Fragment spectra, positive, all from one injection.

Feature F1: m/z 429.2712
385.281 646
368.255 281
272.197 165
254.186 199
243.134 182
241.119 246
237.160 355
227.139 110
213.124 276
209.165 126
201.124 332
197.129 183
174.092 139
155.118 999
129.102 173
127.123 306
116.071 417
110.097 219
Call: Best ion formula, uncertain: C20H37N4O6+. Elutes at 2.7 min.
Peaks: 385.281 = C19H37N4O4+ (CO2 lost); 368.255 = C19H34N3O4+ (CH3NO2 lost); 272.197 = C13H26N3O3+; 254.186 = C13H24N3O2+; 243.134 = C11H19N2O4+; 241.119 = C11H17N2O4+; 237.160 = C13H21N2O2+; 227.139 = C11H19N2O3+; 213.124 = C10H17N2O3+; 209.165 = C12H21N2O+; 201.124 = C9H17N2O3+; 197.129 = C10H17N2O2+; 174.092 = C11H12NO+; 155.118 = C8H15N2O+; 129.102 = C6H13N2O+; 127.123 = C7H15N2+; 116.071 = C5H10NO2+; 110.097 = C7H12N+

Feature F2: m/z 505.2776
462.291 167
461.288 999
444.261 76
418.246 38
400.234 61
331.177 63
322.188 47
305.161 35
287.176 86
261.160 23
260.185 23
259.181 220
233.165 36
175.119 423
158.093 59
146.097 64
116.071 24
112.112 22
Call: C24H37N6O6+; most likely C24H36N6O6 as [M+H]+. No structure assigned. Elutes at 2.8 min.
Peaks: 461.288 = C23H37N6O4+ (CO2 lost); 444.261 = C23H34N5O4+ (CH3NO2 lost); 400.234 = C21H30N5O3+; 331.177 = C17H23N4O3+; 322.188 = C15H24N5O3+; 287.176 = C17H23N2O2+; 259.181 = C16H23N2O+; 175.119 = C6H15N4O2+; 158.093 = C6H12N3O2+; 146.097 = C10H12N+

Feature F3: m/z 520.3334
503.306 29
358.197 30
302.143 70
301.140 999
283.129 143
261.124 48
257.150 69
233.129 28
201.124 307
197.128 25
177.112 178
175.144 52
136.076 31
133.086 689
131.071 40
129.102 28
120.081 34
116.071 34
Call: Best ion formula, uncertain: C22H50NO12+. Much of the strong signal is not assigned to this ion. Elutes at 2.8 min.

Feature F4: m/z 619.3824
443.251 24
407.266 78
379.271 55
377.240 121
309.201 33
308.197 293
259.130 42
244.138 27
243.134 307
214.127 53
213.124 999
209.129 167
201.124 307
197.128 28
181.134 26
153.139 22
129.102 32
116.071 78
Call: C31H51N6O7+; most likely C31H50N6O7 as [M+H]+. No structure assigned. Elutes at 2.8 min.
Peaks: 407.266 = C21H35N4O4+; 379.271 = C20H35N4O3+; 377.240 = C16H33N4O6+; 308.197 = C16H26N3O3+; 243.134 = C11H19N2O4+; 213.124 = C10H17N2O3+; 209.129 = C11H17N2O2+; 201.124 = C9H17N2O3+; 116.071 = C5H10NO2+

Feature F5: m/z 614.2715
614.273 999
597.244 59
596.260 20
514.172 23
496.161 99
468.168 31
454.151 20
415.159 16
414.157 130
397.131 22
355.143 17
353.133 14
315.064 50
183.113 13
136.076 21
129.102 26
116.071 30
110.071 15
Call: Precursor loses NH3 to 597.244, H2O to 596.260. Small ions: 136.076 C8H10NO+, 129.102 C6H13N2O+, 116.071 C5H10NO2+, 110.071 C5H8N3+. Possible markers: 136.076 (tyrosine immonium). Candidate ion formulas, none certain: C26H45N3NaO10S+, score 0.19. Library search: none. Elutes at 2.8 min.

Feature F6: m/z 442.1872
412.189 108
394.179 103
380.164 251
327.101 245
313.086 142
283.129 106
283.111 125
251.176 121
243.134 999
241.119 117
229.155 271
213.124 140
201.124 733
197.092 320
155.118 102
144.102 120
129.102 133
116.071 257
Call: Small ions: 155.118 C8H15N2O+, 144.102 C7H14NO2+, 129.102 C6H13N2O+, 116.071 C5H10NO2+. No confident formula. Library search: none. Elutes at 2.8 min.

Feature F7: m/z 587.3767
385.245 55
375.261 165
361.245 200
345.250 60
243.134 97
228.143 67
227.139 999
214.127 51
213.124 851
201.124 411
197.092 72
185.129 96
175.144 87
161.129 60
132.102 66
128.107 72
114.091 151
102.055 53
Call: [M+H]+ of C27H50N6O8; best candidate, uncertain: CC(=O)NCCCCCNC(=O)CCC(=O)N(O)CCCCCNC(=O)CCC(=O)N(O)CCCCCNC(C)=O. Class: Fatty Acyls. Elutes at 2.8 min.
Ranked candidates for C27H50N6O8 [M+H]+: 0.54 CC(=O)NCCCCCNC(=O)CCC(=O)N(O)CCCCCNC(=O)CCC(=O)N(O)CCCCCNC(C)=O; 0.12 CC(=O)NCCCCCNC(=O)CCC(=O)NCCCCCN(O)C(=O)CCC(=O)NCCCCCN(O)C(C)=O; 0.34 something else
Peaks: 385.245 = C18H33N4O5+; 375.261 = C17H35N4O5+; 361.245 = C16H33N4O5+; 345.250 = C16H33N4O4+; 243.134 = C11H19N2O4+; 227.139 = C11H19N2O3+; 213.124 = C10H17N2O3+; 201.124 = C9H17N2O3+; 197.092 = C9H13N2O3+; 185.129 = C9H17N2O2+; 175.144 = C8H19N2O2+; 161.129 = C7H17N2O2+; 132.102 = C6H14NO2+; 128.107 = C7H14NO+; 114.091 = C6H12NO+; 102.055 = C4H8NO2+

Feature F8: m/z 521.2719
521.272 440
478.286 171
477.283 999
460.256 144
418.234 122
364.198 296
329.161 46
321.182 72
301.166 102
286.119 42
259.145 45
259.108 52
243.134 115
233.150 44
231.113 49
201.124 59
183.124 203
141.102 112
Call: Best ion formula, uncertain: C24H37N6O7+. Elutes at 2.8 min.
Peaks: 521.272 = C24H37N6O7+ precursor; 477.283 = C23H37N6O5+ (CO2 lost); 460.256 = C23H34N5O5+ (CH3NO2 lost); 418.234 = C22H32N3O5+; 364.198 = C17H26N5O4+; 329.161 = C17H21N4O3+; 321.182 = C17H25N2O4+; 301.166 = C16H21N4O2+; 286.119 = C15H16N3O3+; 259.145 = C15H19N2O2+; 259.108 = C14H15N2O3+; 243.134 = C11H19N2O4+; 233.150 = C10H21N2O4+; 231.113 = C13H15N2O2+; 201.124 = C9H17N2O3+; 183.124 = C8H15N4O+; 141.102 = C7H13N2O+

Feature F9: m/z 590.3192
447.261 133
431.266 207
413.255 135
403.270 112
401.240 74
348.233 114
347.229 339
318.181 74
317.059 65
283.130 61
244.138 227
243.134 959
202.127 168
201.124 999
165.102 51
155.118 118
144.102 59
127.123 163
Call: C29H44N5O8+; most likely C29H43N5O8 as [M+H]+. No structure assigned. A better scan would help confirm this. Elutes at 2.8 min.
Peaks: 447.261 = C23H35N4O5+; 431.266 = C23H35N4O4+; 413.255 = C23H33N4O3+; 401.240 = C18H33N4O6+; 347.229 = C15H31N4O5+; 318.181 = C17H24N3O3+; 283.130 = C13H19N2O5+; 243.134 = C11H19N2O4+; 201.124 = C9H17N2O3+; 165.102 = C9H13N2O+; 155.118 = C8H15N2O+; 144.102 = C7H14NO2+; 127.123 = C7H15N2+

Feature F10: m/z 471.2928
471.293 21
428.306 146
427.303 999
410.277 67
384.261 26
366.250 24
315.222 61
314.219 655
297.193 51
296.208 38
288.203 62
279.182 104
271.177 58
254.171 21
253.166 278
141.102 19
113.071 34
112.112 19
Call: Precursor loses CO2 to 427.303. No confident formula. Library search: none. Elutes at 2.8 min.

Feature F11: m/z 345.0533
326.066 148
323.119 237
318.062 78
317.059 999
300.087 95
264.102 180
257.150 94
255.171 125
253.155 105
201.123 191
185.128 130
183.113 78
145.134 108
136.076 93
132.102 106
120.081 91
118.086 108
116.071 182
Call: Precursor loses CO to 317.059. Small ions: 136.076 C8H10NO+, 132.102 C6H14NO2+, 120.081 C8H10N+, 118.086 C5H12NO2+, 116.071 C5H10NO2+. No confident formula. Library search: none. Elutes at 2.9 min.

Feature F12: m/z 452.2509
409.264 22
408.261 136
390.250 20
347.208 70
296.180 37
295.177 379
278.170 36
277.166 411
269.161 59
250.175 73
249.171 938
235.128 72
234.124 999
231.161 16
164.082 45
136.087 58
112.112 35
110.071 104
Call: Best ion formula, uncertain: C21H34N5O6+. Elutes at 2.9 min.
Peaks: 408.261 = C20H34N5O4+ (CO2 lost); 347.208 = C18H27N4O3+; 295.177 = C14H23N4O3+; 277.166 = C14H21N4O2+; 269.161 = C12H21N4O3+; 249.171 = C13H21N4O+; 234.124 = C12H16N3O2+; 164.082 = C8H10N3O+; 136.087 = C7H10N3+; 110.071 = C5H8N3+

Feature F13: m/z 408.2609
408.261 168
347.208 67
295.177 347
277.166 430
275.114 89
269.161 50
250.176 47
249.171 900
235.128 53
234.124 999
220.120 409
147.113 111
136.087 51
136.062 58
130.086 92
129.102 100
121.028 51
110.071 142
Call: C20H34N5O4+; most likely C20H33N5O4 as [M+H]+. No structure assigned. Elutes at 2.9 min.
Peaks: 408.261 = C20H34N5O4+ precursor; 347.208 = C18H27N4O3+ (C2H7NO lost); 295.177 = C14H23N4O3+; 277.166 = C14H21N4O2+; 269.161 = C12H21N4O3+; 249.171 = C13H21N4O+; 234.124 = C12H16N3O2+; 220.120 = C10H14N5O+; 147.113 = C6H15N2O2+; 136.087 = C7H10N3+; 136.062 = C5H6N5+; 130.086 = C6H12NO2+; 129.102 = C6H13N2O+; 121.028 = C7H5O2+; 110.071 = C5H8N3+

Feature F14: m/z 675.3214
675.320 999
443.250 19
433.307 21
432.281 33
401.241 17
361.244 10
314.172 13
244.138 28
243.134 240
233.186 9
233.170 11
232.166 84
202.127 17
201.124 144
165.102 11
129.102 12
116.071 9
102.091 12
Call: Best ion formula, uncertain: C31H48N4NaO11+. Another ion of the same compound would help confirm this. Elutes at 2.9 min.
Peaks: 675.320 = C31H48N4NaO11+ precursor; 361.244 = C16H33N4O5+; 314.172 = C14H24N3O5+; 243.134 = C11H19N2O4+; 232.166 = C10H22N3O3+; 201.124 = C9H17N2O3+; 165.102 = C9H13N2O+; 129.102 = C6H13N2O+; 102.091 = C5H12NO+

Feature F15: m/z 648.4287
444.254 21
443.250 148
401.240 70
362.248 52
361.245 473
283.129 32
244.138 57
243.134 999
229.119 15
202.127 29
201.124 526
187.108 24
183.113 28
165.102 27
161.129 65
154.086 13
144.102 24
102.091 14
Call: [M+NH4]+ of C29H54N6O9; best candidate, uncertain: CC(=O)N(O)CCCCCNC(=O)CCC(=O)N(O)CCCCCNC(=O)CCC(=O)N(O)CCCCCNC(=O)C(C)C. Class: Fatty Acyls. Elutes at 2.9 min.
Ranked candidates for C29H54N6O9 [M+NH4]+: 0.52 CC(=O)N(O)CCCCCNC(=O)CCC(=O)N(O)CCCCCNC(=O)CCC(=O)N(O)CCCCCNC(=O)C(C)C; 0.15 CCCC(=O)NCCCCCN(O)C(=O)CCC(=O)NCCCCCN(O)C(=O)CCC(=O)NCCCCCN(O)C(C)=O; 0.33 something else
Peaks: 443.250 = C20H35N4O7+; 401.240 = C18H33N4O6+; 361.245 = C16H33N4O5+; 243.134 = C11H19N2O4+; 201.124 = C9H17N2O3+; 161.129 = C7H17N2O2+

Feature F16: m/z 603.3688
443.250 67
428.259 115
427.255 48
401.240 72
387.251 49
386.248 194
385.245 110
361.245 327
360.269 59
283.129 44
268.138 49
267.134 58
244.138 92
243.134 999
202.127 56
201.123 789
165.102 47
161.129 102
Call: [M+H]+ of C27H50N6O9; probably CC(=O)NCCCCCN(O)C(=O)CCC(=O)NCCCCCN(O)C(=O)CCC(=O)NCCCCCN(O)C(C)=O or a near isomer. Elutes at 3.0 min.
Ranked candidates for C27H50N6O9 [M+H]+: 0.18 CC(=O)NCCCCCN(O)C(=O)CCC(=O)NCCCCCN(O)C(=O)CCC(=O)NCCCCCN(O)C(C)=O; 0.82 something else
Peaks: 443.250 = C20H35N4O7+; 427.255 = C20H35N4O6+; 401.240 = C18H33N4O6+; 385.245 = C18H33N4O5+; 361.245 = C16H33N4O5+; 283.129 = C13H19N2O5+; 267.134 = C13H19N2O4+; 243.134 = C11H19N2O4+; 201.123 = C9H17N2O3+; 165.102 = C9H13N2O+; 161.129 = C7H17N2O2+

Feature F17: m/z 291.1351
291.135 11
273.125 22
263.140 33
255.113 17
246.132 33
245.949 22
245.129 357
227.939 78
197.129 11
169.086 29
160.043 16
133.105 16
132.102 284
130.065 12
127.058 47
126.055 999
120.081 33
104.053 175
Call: C15H19N2O4+; most likely C15H18N2O4 as [M+H]+. No structure assigned. Elutes at 3.0 min.
Peaks: 291.135 = C15H19N2O4+ precursor; 245.129 = C14H17N2O2+ (CH2O2 lost); 132.102 = C6H14NO2+; 126.055 = C6H8NO2+

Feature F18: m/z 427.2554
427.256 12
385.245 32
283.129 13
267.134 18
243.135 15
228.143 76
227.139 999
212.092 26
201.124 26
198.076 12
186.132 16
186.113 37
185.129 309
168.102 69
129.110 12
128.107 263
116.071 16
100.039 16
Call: Best ion formula, uncertain: C20H35N4O6+. Elutes at 3.0 min.
Peaks: 427.256 = C20H35N4O6+ precursor; 227.139 = C11H19N2O3+; 185.129 = C9H17N2O2+; 168.102 = C9H14NO2+; 128.107 = C7H14NO+

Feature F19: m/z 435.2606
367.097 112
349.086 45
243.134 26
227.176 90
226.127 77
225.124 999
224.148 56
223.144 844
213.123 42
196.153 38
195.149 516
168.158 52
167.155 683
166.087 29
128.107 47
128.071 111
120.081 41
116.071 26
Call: C22H35N4O5+; most likely C22H34N4O5 as [M+H]+. No structure assigned. Elutes at 3.0 min.
Peaks: 227.176 = C12H23N2O2+; 225.124 = C11H17N2O3+; 223.144 = C12H19N2O2+; 213.123 = C10H17N2O3+; 195.149 = C11H19N2O+; 167.155 = C10H19N2+; 128.107 = C7H14NO+; 128.071 = C6H10NO2+; 120.081 = C8H10N+

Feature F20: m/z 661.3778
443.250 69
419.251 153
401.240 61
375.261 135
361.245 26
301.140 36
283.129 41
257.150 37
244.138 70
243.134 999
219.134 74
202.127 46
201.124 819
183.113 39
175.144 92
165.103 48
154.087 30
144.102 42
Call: [M+H]+ of C29H52N6O11; best candidate, uncertain: N-Succinyldesferrioxamine B, CC(=O)N(O)CCCCCNC(=O)CCC(=O)N(O)CCCCCNC(=O)CCC(=O)N(O)CCCCCNC(=O)CCC(=O)O. Elutes at 3.0 min.
Ranked candidates for C29H52N6O11 [M+H]+: 0.52 N-Succinyldesferrioxamine B, CC(=O)N(O)CCCCCNC(=O)CCC(=O)N(O)CCCCCNC(=O)CCC(=O)N(O)CCCCCNC(=O)CCC(=O)O; 0.48 something else
Peaks: 419.251 = C18H35N4O7+; 401.240 = C18H33N4O6+; 375.261 = C17H35N4O5+; 283.129 = C13H19N2O5+; 243.134 = C11H19N2O4+; 219.134 = C9H19N2O4+; 201.124 = C9H17N2O3+; 175.144 = C8H19N2O2+; 165.103 = C9H13N2O+; 144.102 = C7H14NO2+

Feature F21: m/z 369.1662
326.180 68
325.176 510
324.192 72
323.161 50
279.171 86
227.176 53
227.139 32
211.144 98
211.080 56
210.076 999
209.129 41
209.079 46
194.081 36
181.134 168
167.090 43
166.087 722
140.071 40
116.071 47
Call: C17H25N2O7+; most likely C17H24N2O7 as [M+H]+. No structure assigned. Class: Carboxylic acids and derivatives. Elutes at 3.0 min.
Peaks: 325.176 = C16H25N2O5+ (CO2 lost); 323.161 = C16H23N2O5+ (CH2O2 lost); 279.171 = C15H23N2O3+ (C2H2O4 lost); 211.144 = C11H19N2O2+; 210.076 = C10H12NO4+; 209.129 = C11H17N2O2+; 181.134 = C10H17N2O+; 166.087 = C9H12NO2+; 116.071 = C5H10NO2+

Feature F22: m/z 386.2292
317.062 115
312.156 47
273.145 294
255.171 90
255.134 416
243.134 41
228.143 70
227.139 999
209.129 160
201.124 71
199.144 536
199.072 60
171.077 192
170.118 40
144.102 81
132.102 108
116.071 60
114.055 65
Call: C18H32N3O6+; most likely C18H31N3O6 as [M+H]+. No structure assigned. Elutes at 3.1 min.
Peaks: 312.156 = C14H22N3O5+ (C4H10O lost); 273.145 = C12H21N2O5+; 255.171 = C13H23N2O3+; 255.134 = C12H19N2O4+; 243.134 = C11H19N2O4+; 227.139 = C11H19N2O3+; 209.129 = C11H17N2O2+; 201.124 = C9H17N2O3+; 199.144 = C10H19N2O2+; 199.072 = C8H11N2O4+; 171.077 = C7H11N2O3+; 144.102 = C7H14NO2+; 132.102 = C6H14NO2+; 116.071 = C5H10NO2+; 114.055 = C5H8NO2+

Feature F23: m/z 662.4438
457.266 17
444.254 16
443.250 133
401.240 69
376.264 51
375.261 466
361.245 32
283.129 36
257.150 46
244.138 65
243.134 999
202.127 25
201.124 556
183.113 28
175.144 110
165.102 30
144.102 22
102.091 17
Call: C30H60N7O9+; most likely C30H56N6O9 as [M+NH4]+. No structure assigned. Elutes at 3.1 min.
Ranked candidates for C30H56N6O9 [M+NH4]+: 0.13 CC(=O)N(O)CCCCCNC(=O)CCC(=O)N(O)CCCCCNC(=O)CCC(=O)N(O)CCCCCNC(=O)CC(C)C; 0.06 CCCC(=O)N(O)CCCCCNC(=O)CCC(=O)N(O)CCCCCNC(=O)CCC(=O)N(O)CCCCCNC(=O)CC (in silico); 0.03 CCCCC(=O)NCCCCCN(O)C(=O)CCC(=O)NCCCCCN(O)C(=O)CCC(=O)NCCCCCN(O)C(C)=O; 0.78 something else
Peaks: 443.250 = C20H35N4O7+; 401.240 = C18H33N4O6+; 375.261 = C17H35N4O5+; 257.150 = C12H21N2O4+; 243.134 = C11H19N2O4+; 201.124 = C9H17N2O3+; 175.144 = C8H19N2O2+

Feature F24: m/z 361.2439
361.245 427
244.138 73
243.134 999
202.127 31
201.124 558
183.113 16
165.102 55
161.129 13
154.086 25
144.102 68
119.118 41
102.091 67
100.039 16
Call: [M+H]+ of C16H32N4O5; a weak lead is CC(=O)N(O)CCCCCNC(=O)CCC(=O)N(O)CCCCCN or something close to it. Class: Fatty Acyls. Elutes at 3.1 min.
Ranked candidates for C16H32N4O5 [M+H]+: 0.44 CC(=O)N(O)CCCCCNC(=O)CCC(=O)N(O)CCCCCN; 0.56 something else
Peaks: 361.245 = C16H33N4O5+ precursor; 243.134 = C11H19N2O4+; 201.124 = C9H17N2O3+; 165.102 = C9H13N2O+; 144.102 = C7H14NO2+; 119.118 = C5H15N2O+; 102.091 = C5H12NO+

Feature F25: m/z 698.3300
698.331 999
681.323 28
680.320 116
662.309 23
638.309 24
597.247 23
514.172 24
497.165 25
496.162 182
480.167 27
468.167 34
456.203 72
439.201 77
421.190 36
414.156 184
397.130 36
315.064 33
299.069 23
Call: Precursor loses H2O to 680.320, 2 H2O to 662.309, C2H4O2 to 638.309. No confident formula. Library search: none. Elutes at 3.1 min.

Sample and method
Species: Flavobacterium sp. CF108
Acquired on: Q Exactive
Strain: Flavobacterium sp. CF108
Extract: methanol-water (1:1)
Material: culture supernatant
Medium: R2A
Method: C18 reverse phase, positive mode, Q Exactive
Project: Populus trees 153 microbial isolates
Repository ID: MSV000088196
